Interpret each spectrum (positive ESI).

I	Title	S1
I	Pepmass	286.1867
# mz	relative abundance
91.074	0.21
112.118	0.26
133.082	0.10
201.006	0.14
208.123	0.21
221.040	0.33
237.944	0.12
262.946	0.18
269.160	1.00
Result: Composition C11H28NO7+; not identified further. This scan alone may not settle the call. Elutes at 1.6 min.

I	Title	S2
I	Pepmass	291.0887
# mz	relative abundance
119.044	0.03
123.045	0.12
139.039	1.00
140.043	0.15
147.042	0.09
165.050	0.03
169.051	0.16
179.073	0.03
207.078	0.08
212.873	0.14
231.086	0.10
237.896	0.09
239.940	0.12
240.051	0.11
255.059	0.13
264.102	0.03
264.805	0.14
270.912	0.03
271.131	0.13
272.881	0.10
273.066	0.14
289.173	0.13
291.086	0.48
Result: Composition C15H15O6+; not identified further. Elutes at 2.0 min.

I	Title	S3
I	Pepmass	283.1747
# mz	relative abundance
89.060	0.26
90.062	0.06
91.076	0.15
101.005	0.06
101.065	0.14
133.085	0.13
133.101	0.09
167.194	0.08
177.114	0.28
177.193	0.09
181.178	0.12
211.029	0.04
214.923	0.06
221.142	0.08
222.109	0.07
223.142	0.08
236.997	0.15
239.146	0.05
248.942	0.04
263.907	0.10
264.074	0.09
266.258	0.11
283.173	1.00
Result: Tentatively Hexaethylene glycol, OCCOCCOCCOCCOCCOCCO or a related isomer (C12H26O7, [M+H]+). Elutes at 2.1 min.

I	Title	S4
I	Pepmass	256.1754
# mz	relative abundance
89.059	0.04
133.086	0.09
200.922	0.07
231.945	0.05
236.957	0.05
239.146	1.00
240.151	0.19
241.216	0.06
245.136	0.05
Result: Ion formula probably C10H26NO6+. Another ion of the same compound would help confirm this. Elutes at 1.8 min.

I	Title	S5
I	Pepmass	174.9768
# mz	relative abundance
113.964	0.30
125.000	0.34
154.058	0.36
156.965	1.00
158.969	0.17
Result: Likely inorganic or metal-containing ion. This scan alone may not settle the call. (p = 0.69). Elutes at 1.6 min.

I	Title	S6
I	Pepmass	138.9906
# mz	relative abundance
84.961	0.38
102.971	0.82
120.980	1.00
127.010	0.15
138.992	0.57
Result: Probably not a sample metabolite as such: calcium adduct ion, CaCH7O5+. This scan alone may not settle the call. (p = 0.84). Elutes at 1.7 min.

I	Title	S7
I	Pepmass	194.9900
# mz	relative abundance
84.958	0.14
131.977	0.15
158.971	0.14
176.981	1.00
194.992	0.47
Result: C6H4NaO6+; most likely C6H4O6 as [M+Na]+. No structure assigned. (p = 0.73). Elutes at 1.6 min.
Chance of each structure for C6H4O6 [M+Na]+: Tetrahydroxyquinone, O=C1C(O)=C(O)C(=O)C(O)=C1O (0.10); 3-hydroxyfuran-2,4-dicarboxylic acid, O=C(O)c1coc(C(=O)O)c1O (in silico) (0.08); not listed (0.82)

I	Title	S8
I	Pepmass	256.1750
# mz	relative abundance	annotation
133.084	0.25
177.110	0.11
184.204	0.06
198.906	0.10
200.937	0.09
213.919	0.06
214.988	0.07
218.923	0.04
235.094	0.08
236.947	0.13
238.917	0.05
238.959	0.04
239.149	1.00	C10H23O6+
Result: [M+NH4]+ of C10H22O6, probably pentaethylene glycol, OCCOCCOCCOCCOCCO. This scan alone may not settle the call. (p = 0.82). Elutes at 1.8 min.
Chance of each structure for C10H22O6 [M+NH4]+: pentaethylene glycol, OCCOCCOCCOCCOCCO (0.82); not listed (0.18)

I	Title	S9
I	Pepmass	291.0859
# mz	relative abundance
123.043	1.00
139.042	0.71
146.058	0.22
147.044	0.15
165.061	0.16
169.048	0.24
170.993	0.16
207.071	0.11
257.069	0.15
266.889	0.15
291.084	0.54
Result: Composition C15H15O6+; not identified further. This scan alone may not settle the call. Elutes at 1.9 min.

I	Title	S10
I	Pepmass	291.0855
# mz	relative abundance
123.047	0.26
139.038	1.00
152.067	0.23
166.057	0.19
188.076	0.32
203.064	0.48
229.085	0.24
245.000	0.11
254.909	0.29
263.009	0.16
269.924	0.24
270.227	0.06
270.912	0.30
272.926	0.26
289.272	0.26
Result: Composition C15H15O6+; not identified further. This scan alone may not settle the call. Much of the strong signal is not assigned to this ion. Elutes at 1.9 min.

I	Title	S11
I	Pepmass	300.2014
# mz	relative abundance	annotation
133.086	0.16	C6H13O3+
177.112	0.08
195.123	0.02
203.225	0.03
221.132	0.05
269.915	0.03
283.175	1.00	C12H27O7+
284.178	0.14
285.178	0.03
285.229	0.03
Result: Ion formula probably C12H30NO7+. Another ion of the same compound would help confirm this. (p = 0.88). Elutes at 2.1 min.

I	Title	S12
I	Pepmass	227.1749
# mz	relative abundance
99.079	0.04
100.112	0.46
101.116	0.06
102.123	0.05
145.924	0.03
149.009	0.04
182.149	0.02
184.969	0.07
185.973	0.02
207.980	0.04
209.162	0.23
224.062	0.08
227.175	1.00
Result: Composition C12H23N2O2+; not identified further. This scan alone may not settle the call. Elutes at 1.8 min.

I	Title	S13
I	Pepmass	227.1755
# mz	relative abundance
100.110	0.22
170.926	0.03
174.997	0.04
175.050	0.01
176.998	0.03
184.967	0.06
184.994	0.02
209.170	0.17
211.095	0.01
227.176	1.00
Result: Composition C12H23N2O2+; not identified further. This scan alone may not settle the call. Elutes at 1.7 min.

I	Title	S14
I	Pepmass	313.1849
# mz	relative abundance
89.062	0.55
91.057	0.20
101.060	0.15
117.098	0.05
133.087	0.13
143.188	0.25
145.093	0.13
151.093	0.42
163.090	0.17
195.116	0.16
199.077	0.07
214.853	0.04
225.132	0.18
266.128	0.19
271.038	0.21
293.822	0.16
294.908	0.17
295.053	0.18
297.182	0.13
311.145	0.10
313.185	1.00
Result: Composition C13H29O8+; not identified further. This scan alone may not settle the call. Much of the strong signal is not assigned to this ion. Elutes at 1.8 min.

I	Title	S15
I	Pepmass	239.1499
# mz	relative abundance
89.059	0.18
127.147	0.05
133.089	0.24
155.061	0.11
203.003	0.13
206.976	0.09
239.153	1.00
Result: Fragments with one fitting formula: 127.147 C9H19+, 89.059 C4H9O2+. Possible markers: 89.059 (polyethylene glycol unit). Elutes at 1.8 min.

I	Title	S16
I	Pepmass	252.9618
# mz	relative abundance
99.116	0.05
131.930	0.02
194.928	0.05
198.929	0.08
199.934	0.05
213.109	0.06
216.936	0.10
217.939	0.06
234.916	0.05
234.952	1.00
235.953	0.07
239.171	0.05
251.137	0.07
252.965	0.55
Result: Likely inorganic or metal-containing ion. (p = 0.80). Elutes at 1.7 min.

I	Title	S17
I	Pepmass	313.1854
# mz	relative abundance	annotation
89.058	0.21	C4H9O2+
101.064	0.14
102.060	0.04
110.066	0.11
133.086	0.59	C6H13O3+
145.087	0.19	C7H13O3+
163.104	0.12
164.108	0.02
177.113	0.08	C8H17O4+
178.172	0.02
207.125	0.22	C9H19O5+
225.133	0.19	C9H21O6+
240.885	0.07
243.144	0.09
251.142	0.03
256.019	0.11
258.892	0.23
261.134	0.09	C12H21O6+
269.758	0.03
294.917	0.19
295.919	0.09
296.919	0.08
303.914	0.10
313.186	1.00	C13H29O8+ precursor
Result: C13H29O8+; most likely C13H28O8 as [M+H]+. No structure assigned. Class: Glycerolipids. This scan alone may not settle the call. (p = 0.92). Elutes at 1.8 min.
Chance of each structure for C13H28O8 [M+H]+: OCCOCCOCCOCC(O)COCCOCCO (in silico) (0.09); pentaerythritol ethoxylate (3/4 EO/OH), OCCOCC(COCCO)(COCCO)COCCO (0.05); OCCOCCOCCOCCOCC(O)COCCO (in silico) (0.03); not listed (0.83)

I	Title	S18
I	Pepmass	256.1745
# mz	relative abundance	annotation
89.059	0.09	C4H9O2+ from *CCOCCO
133.086	0.14	C6H13O3+ from *CCOCCOCCO
163.137	0.04
167.105	0.07	C10H15O2+
195.123	0.04
218.007	0.08
218.930	0.04
219.048	0.06
236.950	0.05
237.230	0.03
239.151	1.00	C10H23O6+
240.147	0.07
Result: [M+NH4]+ of C10H22O6, probably pentaethylene glycol, OCCOCCOCCOCCOCCO. (p = 0.86). Elutes at 1.8 min.
Chance of each structure for C10H22O6 [M+NH4]+: pentaethylene glycol, OCCOCCOCCOCCOCCO (0.86); not listed (0.14)

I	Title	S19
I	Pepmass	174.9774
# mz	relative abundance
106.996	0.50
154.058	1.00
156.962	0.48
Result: Likely inorganic or metal-containing ion. This scan alone may not settle the call. (p = 0.75). Elutes at 1.7 min.

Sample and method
Organism: Homo sapiens
MS platform: maXis
Study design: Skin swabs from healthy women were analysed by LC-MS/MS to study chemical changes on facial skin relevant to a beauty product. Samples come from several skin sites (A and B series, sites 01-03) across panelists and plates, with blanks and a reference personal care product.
Sample metadata: method: C18 reverse phase, ESI positive, maXis; clinical group: healthy; extract: ethanol-water 1:1; material: facial skin swab
Study: Shiseido skin samples
Tags: skin, beauty products
